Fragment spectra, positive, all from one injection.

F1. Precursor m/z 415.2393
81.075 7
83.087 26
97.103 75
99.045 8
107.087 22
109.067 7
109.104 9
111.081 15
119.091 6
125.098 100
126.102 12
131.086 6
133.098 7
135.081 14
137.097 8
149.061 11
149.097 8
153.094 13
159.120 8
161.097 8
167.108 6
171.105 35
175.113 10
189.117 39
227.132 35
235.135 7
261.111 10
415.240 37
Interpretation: Tentative composition C21H35O8+. (p = 0.67). Eluted at 290 s.
Peak formulas, by exact mass: m/z 83.087 C6H11+ | m/z 97.103 C7H13+ | m/z 99.045 C5H7O2+ | m/z 107.087 C8H11+ | m/z 109.067 C7H9O+ | m/z 111.081 C7H11O+ | m/z 125.098 C8H13O+ | m/z 131.086 C10H11+ | m/z 135.081 C9H11O+ | m/z 137.097 C9H13O+ | m/z 149.061 C9H9O2+ | m/z 149.097 C10H13O+ | m/z 153.094 C9H13O2+ | m/z 161.097 C11H13O+ | m/z 167.108 C10H15O2+ | m/z 175.113 C12H15O+ | m/z 227.132 C12H19O4+ | m/z 235.135 C14H19O3+ | m/z 415.240 C21H35O8+ precursor

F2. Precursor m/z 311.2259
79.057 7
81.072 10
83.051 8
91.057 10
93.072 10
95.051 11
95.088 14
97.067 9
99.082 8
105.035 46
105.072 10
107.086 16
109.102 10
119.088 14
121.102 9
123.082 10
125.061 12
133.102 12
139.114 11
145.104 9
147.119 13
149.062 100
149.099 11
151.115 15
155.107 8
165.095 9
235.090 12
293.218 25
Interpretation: Tentative composition C18H31O4+. This scan alone may not settle the call. (p = 0.80). Eluted at 297 s.
Peak formulas, by exact mass: m/z 83.051 C5H7O+ | m/z 93.072 C7H9+ | m/z 95.051 C6H7O+ | m/z 97.067 C6H9O+ | m/z 99.082 C6H11O+ | m/z 105.035 C7H5O+ | m/z 105.072 C8H9+ | m/z 107.086 C8H11+ | m/z 109.102 C8H13+ | m/z 119.088 C9H11+ | m/z 121.102 C9H13+ | m/z 123.082 C8H11O+ | m/z 125.061 C7H9O2+ | m/z 133.102 C10H13+ | m/z 139.114 C9H15O+ | m/z 147.119 C11H15+ | m/z 149.062 C9H9O2+ | m/z 155.107 C9H15O2+

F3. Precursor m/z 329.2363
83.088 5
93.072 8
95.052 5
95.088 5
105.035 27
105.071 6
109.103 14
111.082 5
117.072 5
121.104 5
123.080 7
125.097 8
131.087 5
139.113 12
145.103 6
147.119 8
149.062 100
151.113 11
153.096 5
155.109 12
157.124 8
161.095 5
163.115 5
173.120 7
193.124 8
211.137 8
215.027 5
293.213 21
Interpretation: Tentatively the lipid FA 18:2;O3 (C18H32O5, [M+H]+). (p = 0.57). Eluted at 302 s.
Peak formulas, by exact mass: m/z 93.072 C7H9+ | m/z 95.088 C7H11+ | m/z 105.035 C7H5O+ | m/z 105.071 C8H9+ | m/z 109.103 C8H13+ | m/z 111.082 C7H11O+ | m/z 117.072 C9H9+ | m/z 123.080 C8H11O+ | m/z 125.097 C8H13O+ | m/z 131.087 C10H11+ | m/z 139.113 C9H15O+ | m/z 145.103 C11H13+ | m/z 147.119 C11H15+ | m/z 149.062 C9H9O2+ | m/z 151.113 C10H15O+ | m/z 155.109 C9H15O2+ | m/z 157.124 C9H17O2+ | m/z 163.115 C11H15O+ | m/z 173.120 C9H17O3+ | m/z 293.213 C18H29O3+

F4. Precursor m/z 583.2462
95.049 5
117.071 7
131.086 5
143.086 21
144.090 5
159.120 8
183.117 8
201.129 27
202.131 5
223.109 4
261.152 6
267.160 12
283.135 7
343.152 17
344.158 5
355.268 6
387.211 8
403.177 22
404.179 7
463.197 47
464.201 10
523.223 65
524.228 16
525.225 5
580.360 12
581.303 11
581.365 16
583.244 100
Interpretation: Tentative composition C26H40NaO13+. (p = 0.58). Eluted at 302 s.
Peak formulas, by exact mass: m/z 117.071 C9H9+ | m/z 131.086 C10H11+ | m/z 143.086 C11H11+ | m/z 159.120 C12H15+ | m/z 201.129 C14H17O+ | m/z 223.109 C14H16NaO+ | m/z 261.152 C16H21O3+ | m/z 343.152 C18H24NaO5+ | m/z 403.177 C20H28NaO7+ | m/z 583.244 C26H40NaO13+ precursor

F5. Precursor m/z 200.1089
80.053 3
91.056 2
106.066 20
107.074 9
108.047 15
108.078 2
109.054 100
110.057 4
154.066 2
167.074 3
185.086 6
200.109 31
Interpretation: [M+H]+ of C13H13NO; a weak lead is 3-(4-methylanilino)phenol, Cc1ccc(Nc2cccc(O)c2)cc1 or something close to it. Class: Benzene and substituted derivatives. (p = 0.51). Eluted at 307 s.
Peak formulas, by exact mass: m/z 106.066 C7H8N+ | m/z 108.047 C6H6NO+ | m/z 200.109 C13H14NO+ precursor

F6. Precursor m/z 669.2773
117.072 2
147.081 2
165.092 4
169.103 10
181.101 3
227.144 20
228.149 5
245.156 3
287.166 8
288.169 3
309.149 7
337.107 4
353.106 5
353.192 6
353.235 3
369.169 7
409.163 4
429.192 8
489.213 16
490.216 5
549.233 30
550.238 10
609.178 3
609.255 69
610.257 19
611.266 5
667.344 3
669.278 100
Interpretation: Tentative composition C30H46NaO15+. (p = 0.69). Eluted at 318 s.
Peak formulas, by exact mass: m/z 165.092 C10H13O2+ | m/z 169.103 C13H13+ | m/z 369.169 C20H26NaO5+ | m/z 429.192 C22H30NaO7+ | m/z 489.213 C24H34NaO9+ | m/z 609.255 C28H42NaO13+ | m/z 611.266 C28H44NaO13+ | m/z 669.278 C30H46NaO15+ precursor

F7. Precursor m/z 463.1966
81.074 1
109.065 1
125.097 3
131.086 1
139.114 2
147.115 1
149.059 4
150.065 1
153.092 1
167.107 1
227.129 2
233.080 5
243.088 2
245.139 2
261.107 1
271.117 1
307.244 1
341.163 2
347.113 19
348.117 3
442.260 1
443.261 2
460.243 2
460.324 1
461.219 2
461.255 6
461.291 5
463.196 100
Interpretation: Tentative composition C22H32NaO9+. This scan alone may not settle the call. (p = 0.78). Eluted at 322 s.
Peak formulas, by exact mass: m/z 109.065 C7H9O+ | m/z 125.097 C8H13O+ | m/z 139.114 C9H15O+ | m/z 153.092 C9H13O2+ | m/z 167.107 C10H15O2+ | m/z 341.163 C17H25O7+ | m/z 347.113 C16H20NaO7+ | m/z 463.196 C22H32NaO9+ precursor

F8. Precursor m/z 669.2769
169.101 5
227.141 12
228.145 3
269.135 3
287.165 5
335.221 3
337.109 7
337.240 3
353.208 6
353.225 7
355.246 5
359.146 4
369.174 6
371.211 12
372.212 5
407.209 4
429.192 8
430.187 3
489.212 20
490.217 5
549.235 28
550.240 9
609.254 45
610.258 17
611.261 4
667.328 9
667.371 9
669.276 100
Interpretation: Ion C30H46NaO15+, likely [M+Na]+ of C30H46O15; structure open. (p = 0.73). Eluted at 326 s.
Peak formulas, by exact mass: m/z 227.141 C14H20NaO+ | m/z 353.208 C21H30NaO3+ | m/z 369.174 C15H29O10+ | m/z 371.211 C19H31O7+ | m/z 429.192 C22H30NaO7+ | m/z 489.212 C24H34NaO9+ | m/z 609.254 C28H42NaO13+ | m/z 669.276 C30H46NaO15+ precursor

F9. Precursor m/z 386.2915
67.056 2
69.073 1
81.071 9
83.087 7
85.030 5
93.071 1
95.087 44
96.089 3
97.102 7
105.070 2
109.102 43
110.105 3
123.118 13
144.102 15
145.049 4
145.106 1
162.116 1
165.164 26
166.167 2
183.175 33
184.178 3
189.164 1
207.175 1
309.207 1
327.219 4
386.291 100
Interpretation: Ion C21H40NO5+, likely [M+H]+ of C21H39NO5; structure open. (p = 0.85). Eluted at 326 s.
Peak formulas, by exact mass: m/z 67.056 C5H7+ | m/z 81.071 C6H9+ | m/z 83.087 C6H11+ | m/z 85.030 C4H5O2+ | m/z 95.087 C7H11+ | m/z 97.102 C7H13+ | m/z 105.070 C8H9+ | m/z 109.102 C8H13+ | m/z 123.118 C9H15+ | m/z 144.102 C7H14NO2+ | m/z 145.049 C6H9O4+ | m/z 165.164 C12H21+ | m/z 183.175 C12H23O+ | m/z 327.219 C18H31O5+ | m/z 386.291 C21H40NO5+ precursor

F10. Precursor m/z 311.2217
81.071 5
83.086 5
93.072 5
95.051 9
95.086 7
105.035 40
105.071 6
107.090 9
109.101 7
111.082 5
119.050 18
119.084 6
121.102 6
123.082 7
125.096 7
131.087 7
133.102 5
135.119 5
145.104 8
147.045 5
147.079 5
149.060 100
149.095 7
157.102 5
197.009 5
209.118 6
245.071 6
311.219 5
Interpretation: Tentative composition C18H31O4+. This scan alone may not settle the call. (p = 0.78). Eluted at 330 s.
Possible structures for C18H30O4 [M+H]+ (probability): Sterebin A, CC(=O)C=CC1C(C)(O)C(O)C(O)C2C(C)(C)CCCC21C: 19% | not listed: 81%
Peak formulas, by exact mass: m/z 81.071 C6H9+ | m/z 83.086 C6H11+ | m/z 93.072 C7H9+ | m/z 95.051 C6H7O+ | m/z 95.086 C7H11+ | m/z 105.035 C7H5O+ | m/z 105.071 C8H9+ | m/z 109.101 C8H13+ | m/z 111.082 C7H11O+ | m/z 119.050 C8H7O+ | m/z 119.084 C9H11+ | m/z 121.102 C9H13+ | m/z 123.082 C8H11O+ | m/z 125.096 C8H13O+ | m/z 131.087 C10H11+ | m/z 133.102 C10H13+ | m/z 135.119 C10H15+ | m/z 145.104 C11H13+ | m/z 147.045 C9H7O2+ | m/z 149.060 C9H9O2+ | m/z 149.095 C10H13O+ | m/z 157.102 C12H13+ | m/z 209.118 C12H17O3+

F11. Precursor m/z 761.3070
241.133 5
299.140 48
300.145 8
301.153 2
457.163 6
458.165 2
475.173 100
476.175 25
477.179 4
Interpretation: [M+H]+ of C39H44N4O12; a weak lead is C=CC1=C(C)C(=Cc2[nH]c(Cc3[nH]c(C=C4NC(=O)C(C)=C4C=C)c(C)c3CCC(=O)O)c(CCC(=O)OC3C(O)OC(C(=O)O)C(O)C3O)c2C)NC1=O or something close to it. Class: Tetrapyrroles and derivatives. (p = 0.52). Eluted at 330 s.
Possible structures for C39H44N4O12 [M+H]+ (probability): Bilirubin glucuronide, C=CC1=C(C)C(=Cc2[nH]c(Cc3[nH]c(C=C4NC(=O)C(C)=C4C=C)c(C)c3CCC(=O)O)c(CCC(=O)OC3OC(C(=O)O)C(O)C(O)C3O)c2C)NC1=O: 22% | mono(glucosyluronic acid)bilirubin, C=CC1=C(C)C(=Cc2[nH]c(Cc3[nH]c(C=C4NC(=O)C(C)=C4C=C)c(C)c3CCC(=O)OC3OC(C(=O)O)C(O)C(O)C3O)c(CCC(=O)O)c2C)NC1=O: 13% | C=CC1=C(C)C(=Cc2[nH]c(Cc3[nH]c(C=C4NC(=O)C(C)=C4C=C)c(C)c3CCC(=O)O)c(CCC(=O)OC3C(O)OC(C(=O)O)C(O)C3O)c2C)NC1=O: 12% | C=CC1=C(C)C(=Cc2[nH]c(Cc3[nH]c(C=C4NC(=O)C(C)=C4C=C)c(C)c3CCC(=O)OC3C(O)C(O)OC(C(=O)O)C3O)c(CCC(=O)O)c2C)NC1=O: 4% | C=CC1=C(C)C(=Cc2[nH]c(Cc3[nH]c(C=C4NC(=O)C(C)=C4C=C)c(C)c3CCC(=O)O)c(CCC(=O)OC3C(O)C(O)OC(C(=O)O)C3O)c2C)NC1=O: 3% | not listed: 46%

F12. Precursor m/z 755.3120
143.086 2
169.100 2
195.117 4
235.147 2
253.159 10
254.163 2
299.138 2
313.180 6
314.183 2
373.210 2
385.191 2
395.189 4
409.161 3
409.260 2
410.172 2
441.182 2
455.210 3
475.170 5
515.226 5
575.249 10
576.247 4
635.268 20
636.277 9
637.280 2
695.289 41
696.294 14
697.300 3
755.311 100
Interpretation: Tentative composition C34H52NaO17+. (p = 0.67). Eluted at 332 s.
Peak formulas, by exact mass: m/z 299.138 C11H23O9+ | m/z 515.226 C26H36NaO9+ | m/z 575.249 C28H40NaO11+ | m/z 695.289 C32H48NaO15+ | m/z 755.311 C34H52NaO17+ precursor

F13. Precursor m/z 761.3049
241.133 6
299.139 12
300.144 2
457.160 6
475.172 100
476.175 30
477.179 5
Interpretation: [M+H]+ of C39H44N4O12; a weak lead is C=CC1=C(C)C(=Cc2[nH]c(Cc3[nH]c(C=C4NC(=O)C(C)=C4C=C)c(C)c3CCC(=O)O)c(CCC(=O)OC3C(O)OC(C(=O)O)C(O)C3O)c2C)NC1=O or something close to it. Class: Tetrapyrroles and derivatives. This scan alone may not settle the call. (p = 0.51). Eluted at 333 s.
Possible structures for C39H44N4O12 [M+H]+ (probability): Bilirubin glucuronide, C=CC1=C(C)C(=Cc2[nH]c(Cc3[nH]c(C=C4NC(=O)C(C)=C4C=C)c(C)c3CCC(=O)O)c(CCC(=O)OC3OC(C(=O)O)C(O)C(O)C3O)c2C)NC1=O: 18% | mono(glucosyluronic acid)bilirubin, C=CC1=C(C)C(=Cc2[nH]c(Cc3[nH]c(C=C4NC(=O)C(C)=C4C=C)c(C)c3CCC(=O)OC3OC(C(=O)O)C(O)C(O)C3O)c(CCC(=O)O)c2C)NC1=O: 10% | C=CC1=C(C)C(=Cc2[nH]c(Cc3[nH]c(C=C4NC(=O)C(C)=C4C=C)c(C)c3CCC(=O)O)c(CCC(=O)OC3C(O)OC(C(=O)O)C(O)C3O)c2C)NC1=O: 10% | C=CC1=C(C)C(=Cc2[nH]c(Cc3[nH]c(C=C4NC(=O)C(C)=C4C=C)c(C)c3CCC(=O)OC3C(O)C(O)OC(C(=O)O)C3O)c(CCC(=O)O)c2C)NC1=O: 3% | C=CC1=C(C)C(=Cc2[nH]c(Cc3[nH]c(C=C4NC(=O)C(C)=C4C=C)c(C)c3CCC(=O)O)c(CCC(=O)OC3C(O)C(O)OC(C(=O)O)C3O)c2C)NC1=O: 3% | not listed: 56%

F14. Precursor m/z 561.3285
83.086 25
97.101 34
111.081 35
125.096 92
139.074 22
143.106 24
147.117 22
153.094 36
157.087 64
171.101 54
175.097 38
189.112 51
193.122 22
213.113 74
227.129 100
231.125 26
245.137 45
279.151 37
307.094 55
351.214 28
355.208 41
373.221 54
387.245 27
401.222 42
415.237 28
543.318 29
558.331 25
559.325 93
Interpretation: Tentative composition C28H49O11+. Eluted at 335 s.
Peak formulas, by exact mass: m/z 83.086 C6H11+ | m/z 97.101 C7H13+ | m/z 111.081 C7H11O+ | m/z 125.096 C8H13O+ | m/z 143.106 C8H15O2+ | m/z 147.117 C11H15+ | m/z 153.094 C9H13O2+ | m/z 157.087 C8H13O3+ | m/z 171.101 C9H15O3+ | m/z 175.097 C8H15O4+ | m/z 189.112 C9H17O4+ | m/z 193.122 C12H17O2+ | m/z 213.113 C11H17O4+ | m/z 227.129 C12H19O4+ | m/z 231.125 C11H19O5+ | m/z 245.137 C12H21O5+ | m/z 351.214 C20H31O5+ | m/z 373.221 C19H33O7+ | m/z 401.222 C20H33O8+ | m/z 415.237 C21H35O8+ | m/z 543.318 C28H47O10+

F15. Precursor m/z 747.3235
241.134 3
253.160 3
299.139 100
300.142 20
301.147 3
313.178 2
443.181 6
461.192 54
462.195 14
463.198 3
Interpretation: [M+H]+ of C39H46N4O11; a weak lead is C=CC1=C(C)C(=Cc2[nH]c(Cc3[nH]c(C=C4NC(=O)C(C)=C4C=C)c(C)c3CCC(=O)OCC3OC(O)C(O)C(O)C3O)c(CCC(=O)O)c2C)NC1=O or something close to it. This scan alone may not settle the call. (p = 0.51). Eluted at 336 s.
Possible structures for C39H46N4O11 [M+H]+ (probability): C=CC1=C(C)C(=Cc2[nH]c(Cc3[nH]c(C=C4NC(=O)C(C)=C4C=C)c(C)c3CCC(=O)OCC3OC(O)C(O)C(O)C3O)c(CCC(=O)O)c2C)NC1=O: 7% | C=CC1=C(C)C(=Cc2[nH]c(Cc3[nH]c(C=C4NC(=O)C(C)=C4C=C)c(C)c3CCC(=O)O)c(CCC(=O)OC3OC(CO)C(O)C(O)C3O)c2C)NC1=O: 6% | not listed: 87%

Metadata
Organism or sample type: Homo sapiens
Acquired on: maXis
Preparation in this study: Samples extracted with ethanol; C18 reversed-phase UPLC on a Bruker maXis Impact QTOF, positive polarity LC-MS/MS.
Method: C18 RP-UPLC maXis Impact positive mode
Material: feces
Clinical group: healthy late preterm infant
